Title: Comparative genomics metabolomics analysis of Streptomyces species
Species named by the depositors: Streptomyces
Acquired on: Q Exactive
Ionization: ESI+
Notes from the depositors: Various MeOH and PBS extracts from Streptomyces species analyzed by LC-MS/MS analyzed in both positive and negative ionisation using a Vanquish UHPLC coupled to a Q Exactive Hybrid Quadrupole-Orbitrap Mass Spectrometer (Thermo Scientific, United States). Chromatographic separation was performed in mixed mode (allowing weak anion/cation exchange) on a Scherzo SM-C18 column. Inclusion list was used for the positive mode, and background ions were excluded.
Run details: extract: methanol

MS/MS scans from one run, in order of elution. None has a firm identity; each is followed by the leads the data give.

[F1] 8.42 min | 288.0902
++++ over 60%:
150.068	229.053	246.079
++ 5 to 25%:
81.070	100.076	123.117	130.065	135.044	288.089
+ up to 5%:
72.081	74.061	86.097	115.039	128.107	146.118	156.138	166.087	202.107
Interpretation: Ion formula probably C12H18NO5S+. A better scan would help confirm this.
Fragment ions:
81.070 C6H9+
86.097 C5H12N+
100.076 C5H10NO+
123.117 C9H15+
128.107 C7H14NO+
130.065 C9H8N+
135.044 C8H7O2+
150.068 C9H10O2+•
229.053 C10H13O4S+ loss of C2H5NO
246.079 C10H16NO4S+ loss of C2H2O
288.089 C12H18NO5S+ precursor

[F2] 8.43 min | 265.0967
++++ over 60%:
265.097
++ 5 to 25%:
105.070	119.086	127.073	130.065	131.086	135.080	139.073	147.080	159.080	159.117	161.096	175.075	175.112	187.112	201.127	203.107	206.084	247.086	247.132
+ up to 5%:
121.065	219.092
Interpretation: Ion formula C16H13N2O2+; adduct and structure open. A better scan would help confirm this.

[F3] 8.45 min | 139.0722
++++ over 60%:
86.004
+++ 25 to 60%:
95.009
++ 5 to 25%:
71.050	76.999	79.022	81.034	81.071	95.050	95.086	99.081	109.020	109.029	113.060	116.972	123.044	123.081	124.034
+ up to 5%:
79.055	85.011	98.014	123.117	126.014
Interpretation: Small ions: 99.081 C6H11O+, 71.050 C4H7O+. Formula: undetermined. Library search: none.

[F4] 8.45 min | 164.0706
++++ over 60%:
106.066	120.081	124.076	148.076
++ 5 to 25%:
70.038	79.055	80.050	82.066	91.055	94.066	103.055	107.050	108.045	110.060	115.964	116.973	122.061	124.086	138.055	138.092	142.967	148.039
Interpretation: Ion formula probably C9H10NO2+.
Fragment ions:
79.055 C6H7+ loss of C3H3NO2
80.050 C5H6N+ loss of C4H4O2
82.066 C5H8N+ loss of C4H2O2
91.055 C7H7+ loss of C2H3NO2
94.066 C6H8N+ loss of C3H2O2
103.055 C8H7+ loss of CH3NO2
106.066 C7H8N+ loss of C2H2O2
107.050 C7H7O+ loss of C2H3NO
108.045 C6H6NO+ loss of C3H4O
110.060 C6H8NO+ loss of C3H2O
120.081 C8H10N+ loss of CO2
122.061 C7H8NO+ loss of C2H2O
138.055 C7H8NO2+ loss of C2H2
148.039 C8H6NO2+ loss of CH4

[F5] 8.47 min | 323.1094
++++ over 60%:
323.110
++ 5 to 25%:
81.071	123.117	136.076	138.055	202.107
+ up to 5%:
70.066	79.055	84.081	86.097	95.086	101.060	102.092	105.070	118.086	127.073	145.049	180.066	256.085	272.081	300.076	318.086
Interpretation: Small ions: 123.117 C9H15+, 118.086 C5H12NO2+, 105.070 C8H9+, 102.092 C5H12NO+, 101.060 C5H9O2+, 95.086 C7H11+, 86.097 C5H12N+, 84.081 C5H10N+, 81.071 C6H9+, 79.055 C6H7+, 70.066 C4H8N+. Commonly read as 86.097 (leucine or isoleucine immonium), 84.081 (lysine or pipecolate immonium), 70.066 (proline immonium), though other structures fit. Formula: undetermined. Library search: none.

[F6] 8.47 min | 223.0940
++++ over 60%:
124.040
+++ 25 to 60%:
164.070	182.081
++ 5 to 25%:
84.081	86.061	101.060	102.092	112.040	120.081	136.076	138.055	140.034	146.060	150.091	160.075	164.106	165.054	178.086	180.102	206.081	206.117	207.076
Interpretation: Small ions: 146.060 C9H8NO+, 120.081 C8H10N+, 102.092 C5H12NO+, 101.060 C5H9O2+, 86.061 C4H8NO+, 84.081 C5H10N+. Formula: undetermined. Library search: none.

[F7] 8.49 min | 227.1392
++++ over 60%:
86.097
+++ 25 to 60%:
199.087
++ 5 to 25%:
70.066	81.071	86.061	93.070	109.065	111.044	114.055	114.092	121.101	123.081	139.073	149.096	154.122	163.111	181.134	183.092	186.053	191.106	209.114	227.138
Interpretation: Ion formula probably C11H19N2O3+.
Fragment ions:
70.066 C4H8N+
81.071 C6H9+
86.061 C4H8NO+
86.097 C5H12N+
93.070 C7H9+
109.065 C7H9O+
111.044 C6H7O2+
114.055 C5H8NO2+
114.092 C6H12NO+
121.101 C9H13+
123.081 C8H11O+
149.096 C10H13O+ loss of CH6N2O2
154.122 C9H16NO+ loss of C2H3NO2
181.134 C10H17N2O+ loss of CH2O2
227.138 C11H19N2O3+ precursor

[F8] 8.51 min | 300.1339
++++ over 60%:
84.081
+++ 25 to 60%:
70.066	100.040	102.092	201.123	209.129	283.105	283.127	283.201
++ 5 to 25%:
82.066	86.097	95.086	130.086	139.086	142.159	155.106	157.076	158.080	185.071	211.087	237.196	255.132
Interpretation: Ion formula probably C16H18N3O3+. The call may need more than this one scan.
Fragment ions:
70.066 C4H8N+
82.066 C5H8N+
84.081 C5H10N+
86.097 C5H12N+
95.086 C7H11+
100.040 C4H6NO2+
102.092 C5H12NO+
130.086 C6H12NO2+
139.086 C7H11N2O+
157.076 C10H9N2+
185.071 C11H9N2O+
211.087 C13H11N2O+ loss of C3H7NO2
Possible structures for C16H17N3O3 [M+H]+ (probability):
O=C1C2CC3(O)c4ccccc4NC3N2C(=O)C2CCCN12: 24%
other: 76%

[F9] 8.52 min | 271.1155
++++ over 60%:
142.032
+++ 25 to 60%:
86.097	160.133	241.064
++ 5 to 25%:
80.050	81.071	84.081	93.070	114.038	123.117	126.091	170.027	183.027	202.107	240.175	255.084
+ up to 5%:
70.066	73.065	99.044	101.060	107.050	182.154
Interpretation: Small ions: 126.091 C7H12NO+, 93.070 C7H9+, 86.097 C5H12N+, 84.081 C5H10N+, 81.071 C6H9+, 80.050 C5H6N+. Commonly read as 86.097 (leucine or isoleucine immonium), though other structures fit. Formula: undetermined. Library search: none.

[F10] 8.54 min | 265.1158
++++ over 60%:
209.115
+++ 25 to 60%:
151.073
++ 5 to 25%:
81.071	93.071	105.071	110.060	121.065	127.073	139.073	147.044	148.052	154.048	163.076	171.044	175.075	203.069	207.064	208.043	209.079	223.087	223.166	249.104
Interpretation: Ion formula probably C11H18N2NaO4+.
Fragment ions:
81.071 C6H9+
93.071 C7H9+
105.071 C8H9+
110.060 C6H8NO+
121.065 C8H9O+
127.073 C5H12NaO2+
139.073 C6H12NaO2+
147.044 C9H7O2+
151.073 C7H12NaO2+
154.048 C5H9NNaO3+
163.076 C10H11O2+
175.075 C11H11O2+ loss of H7N2NaO2
203.069 C10H12NaO3+ loss of CH6N2O
209.079 C9H14NaO4+ loss of C2H4N2
209.115 C10H18NaO3+ loss of CN2O

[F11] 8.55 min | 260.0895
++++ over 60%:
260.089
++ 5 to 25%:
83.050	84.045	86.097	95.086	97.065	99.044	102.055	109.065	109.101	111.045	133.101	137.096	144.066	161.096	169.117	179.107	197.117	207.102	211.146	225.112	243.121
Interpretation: Ion C12H15NNaO4+, likely [M+Na]+ of C12H15NO4; structure open. Another ion of the same compound would help confirm this.
Fragment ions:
83.050 C5H7O+
84.045 C4H6NO+
86.097 C5H12N+
95.086 C7H11+
97.065 C6H9O+
99.044 C5H7O2+
102.055 C4H8NO2+
109.065 C7H9O+
109.101 C8H13+
111.045 C6H7O2+
133.101 C10H13+
137.096 C9H13O+
144.066 C6H10NO3+
161.096 C11H13O+ loss of CH2NNaO3
179.107 C11H15O2+ loss of CNNaO2
207.102 C12H15O3+ loss of NNaO
260.089 C12H15NNaO4+ precursor

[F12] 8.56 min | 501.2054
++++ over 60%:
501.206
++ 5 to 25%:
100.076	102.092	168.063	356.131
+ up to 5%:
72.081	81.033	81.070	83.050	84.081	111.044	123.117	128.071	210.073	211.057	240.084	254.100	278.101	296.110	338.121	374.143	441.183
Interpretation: Ion C20H34N2NaO11+, likely [M+Na]+ of C20H34N2O11; structure open.
Fragment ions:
72.081 C4H10N+
84.081 C5H10N+
100.076 C5H10NO+
102.092 C5H12NO+
111.044 C6H7O2+
123.117 C9H15+
168.063 C6H11NNaO3+
210.073 C8H13NNaO4+
254.100 C10H17NNaO5+
296.110 C12H19NNaO6+
501.206 C20H34N2NaO11+ precursor

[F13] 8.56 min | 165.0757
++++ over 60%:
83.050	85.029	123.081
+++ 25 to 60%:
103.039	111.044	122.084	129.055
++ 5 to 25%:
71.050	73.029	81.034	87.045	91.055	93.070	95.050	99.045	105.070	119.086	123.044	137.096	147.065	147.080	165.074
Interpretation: Ion C6H13O5+, likely [M+H]+ of C6H12O5; structure open.
Fragment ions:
71.050 C4H7O+ loss of C2H6O4
73.029 C3H5O2+ loss of C3H8O3
81.034 C5H5O+ loss of CH8O4
83.050 C5H7O+ loss of CH6O4
85.029 C4H5O2+ loss of C2H8O3
87.045 C4H7O2+ loss of C2H6O3
99.045 C5H7O2+ loss of CH6O3
103.039 C4H7O3+ loss of C2H6O2
111.044 C6H7O2+ loss of 3 H2O
129.055 C6H9O3+ loss of 2 H2O
147.065 C6H11O4+ loss of H2O
165.074 C6H13O5+ precursor
Possible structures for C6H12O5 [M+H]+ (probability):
2-deoxyglucose, O=CCC(O)C(O)C(O)CO: 16%
Rhamnose, CC(O)C(O)C(O)C(O)C=O: 6%
other: 78%

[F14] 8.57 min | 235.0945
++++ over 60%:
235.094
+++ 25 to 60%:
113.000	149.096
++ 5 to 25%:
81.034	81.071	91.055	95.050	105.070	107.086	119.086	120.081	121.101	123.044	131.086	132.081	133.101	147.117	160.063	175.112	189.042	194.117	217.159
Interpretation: Losses from the precursor: C2H5NO2 to 160.063. Small ions: 149.096 C10H13O+, 133.101 C10H13+, 132.081 C9H10N+, 121.101 C9H13+, 119.086 C9H11+, 107.086 C8H11+, 105.070 C8H9+, 95.050 C6H7O+, 91.055 C7H7+, 81.071 C6H9+, 81.034 C5H5O+. Commonly read as 91.055 (benzyl or tropylium), though other structures fit. Formula: undetermined. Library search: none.

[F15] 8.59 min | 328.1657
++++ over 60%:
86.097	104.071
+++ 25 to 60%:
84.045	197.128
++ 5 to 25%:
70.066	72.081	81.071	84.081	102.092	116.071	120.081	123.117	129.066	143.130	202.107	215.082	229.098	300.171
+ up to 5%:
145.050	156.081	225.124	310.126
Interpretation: Ion C18H22N3O3+, likely [M+H]+ of C18H21N3O3; structure open. A better scan would help confirm this.
Fragment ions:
70.066 C4H8N+
72.081 C4H10N+
81.071 C6H9+
84.045 C4H6NO+
84.081 C5H10N+
86.097 C5H12N+
102.092 C5H12NO+
104.071 C4H10NO2+
116.071 C5H10NO2+
120.081 C8H10N+
123.117 C9H15+
129.066 C5H9N2O2+
156.081 C11H10N+
197.128 C10H17N2O2+
215.082 C12H11N2O2+
225.124 C11H17N2O3+
229.098 C13H13N2O2+ loss of C5H9NO
300.171 C17H22N3O2+ loss of CO

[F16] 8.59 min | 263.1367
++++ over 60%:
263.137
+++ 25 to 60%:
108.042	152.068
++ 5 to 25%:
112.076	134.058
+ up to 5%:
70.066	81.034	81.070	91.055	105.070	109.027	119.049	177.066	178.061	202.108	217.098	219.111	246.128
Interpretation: Ion formula probably C12H20N2NaO3+.
Fragment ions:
70.066 C4H8N+
108.042 C4H7NNaO+
112.076 C6H10NO+
119.049 C8H7O+
134.058 C6H9NNaO+
152.068 C6H11NNaO2+
219.111 C10H16N2NaO2+ loss of C2H4O
263.137 C12H20N2NaO3+ precursor
Possible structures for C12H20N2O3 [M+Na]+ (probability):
1-[1-[1-(2-oxopyrrolidin-1-yl)ethoxy]ethyl]pyrrolidin-2-one, CC(OC(C)N1CCCC1=O)N1CCCC1=O: 28%
C=C(C)C(=O)NC(C)OC(C)NC(=O)C(=C)C: 7%
other: 65%

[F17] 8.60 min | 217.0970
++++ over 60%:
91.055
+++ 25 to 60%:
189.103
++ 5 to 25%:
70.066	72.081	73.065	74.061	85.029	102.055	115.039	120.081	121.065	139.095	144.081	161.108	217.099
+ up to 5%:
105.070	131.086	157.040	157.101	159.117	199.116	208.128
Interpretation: [M+H]+ of C12H12N2O2; best candidate, uncertain: Cyclo-(dehydroAla-Phe), C=C1NC(=O)C(Cc2ccccc2)NC1=O.
Fragment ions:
70.066 C4H8N+
73.065 C4H9O+
74.061 C3H8NO+
85.029 C4H5O2+
91.055 C7H7+
102.055 C4H8NO2+
105.070 C8H9+
120.081 C8H10N+ loss of C4H3NO2
121.065 C8H9O+ loss of C4H4N2O
144.081 C10H10N+ loss of C2H3NO2
157.040 C9H5N2O+ loss of C3H8O
161.108 C10H13N2+ loss of C2O2
189.103 C11H13N2O+ loss of CO
217.099 C12H13N2O2+ precursor
Possible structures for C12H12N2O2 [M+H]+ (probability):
Cyclo-(dehydroAla-Phe), C=C1NC(=O)C(Cc2ccccc2)NC1=O: 56%
other: 44%

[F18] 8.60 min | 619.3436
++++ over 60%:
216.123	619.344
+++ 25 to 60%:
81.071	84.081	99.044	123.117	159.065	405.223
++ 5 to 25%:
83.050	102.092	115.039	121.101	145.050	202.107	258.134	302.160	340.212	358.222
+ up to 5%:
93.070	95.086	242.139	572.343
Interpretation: Small ions: 123.117 C9H15+, 121.101 C9H13+, 115.039 C5H7O3+, 102.092 C5H12NO+, 99.044 C5H7O2+, 84.081 C5H10N+, 83.050 C5H7O+, 81.071 C6H9+. Commonly read as 84.081 (lysine or pipecolate immonium), though other structures fit. Formula: undetermined. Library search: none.

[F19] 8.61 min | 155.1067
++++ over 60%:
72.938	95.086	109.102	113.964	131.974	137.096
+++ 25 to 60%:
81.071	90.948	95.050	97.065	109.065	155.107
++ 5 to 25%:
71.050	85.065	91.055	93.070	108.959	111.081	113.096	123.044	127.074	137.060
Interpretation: Losses from the precursor: H2O to 137.096, CH2O2 to 109.102, C2H6O to 109.065, C2H4O2 to 95.086. Small ions: 137.096 C9H13O+, 113.096 C7H13O+, 111.081 C7H11O+, 109.102 C8H13+, 109.065 C7H9O+, 97.065 C6H9O+, 95.086 C7H11+, 95.050 C6H7O+, 93.070 C7H9+, 85.065 C5H9O+, 81.071 C6H9+. Formula: undetermined. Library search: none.

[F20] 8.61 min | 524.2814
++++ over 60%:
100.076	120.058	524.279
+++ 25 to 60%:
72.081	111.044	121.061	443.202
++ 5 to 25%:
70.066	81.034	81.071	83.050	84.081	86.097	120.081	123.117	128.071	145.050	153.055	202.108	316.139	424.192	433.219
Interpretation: Small ions: 153.055 C8H9O3+, 128.071 C6H10NO2+, 123.117 C9H15+, 120.081 C8H10N+, 111.044 C6H7O2+, 100.076 C5H10NO+, 86.097 C5H12N+, 84.081 C5H10N+, 83.050 C5H7O+, 81.071 C6H9+, 81.034 C5H5O+, 72.081 C4H10N+. Formula: undetermined. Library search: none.

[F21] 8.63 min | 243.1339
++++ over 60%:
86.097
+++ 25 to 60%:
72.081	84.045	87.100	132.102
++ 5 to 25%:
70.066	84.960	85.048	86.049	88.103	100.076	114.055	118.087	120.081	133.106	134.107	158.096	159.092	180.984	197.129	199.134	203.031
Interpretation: Ion C11H19N2O4+, likely [M+H]+ of C11H18N2O4; structure open.
Fragment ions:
70.066 C4H8N+
72.081 C4H10N+
84.045 C4H6NO+
86.097 C5H12N+
100.076 C5H10NO+
114.055 C5H8NO2+
118.087 C5H12NO2+
120.081 C8H10N+
132.102 C6H14NO2+
159.092 C10H11N2+ loss of CH8O4
197.129 C10H17N2O2+ loss of CH2O2

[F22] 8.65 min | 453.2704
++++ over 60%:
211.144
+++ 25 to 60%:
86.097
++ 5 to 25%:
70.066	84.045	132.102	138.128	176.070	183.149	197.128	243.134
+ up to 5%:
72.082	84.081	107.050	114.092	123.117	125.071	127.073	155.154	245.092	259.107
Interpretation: Ion formula probably C22H37N4O6+.
Fragment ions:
70.066 C4H8N+
84.045 C4H6NO+
86.097 C5H12N+
132.102 C6H14NO2+
138.128 C9H16N+
176.070 C10H10NO2+
183.149 C10H19N2O+
197.128 C10H17N2O2+
211.144 C11H19N2O2+
243.134 C11H19N2O4+
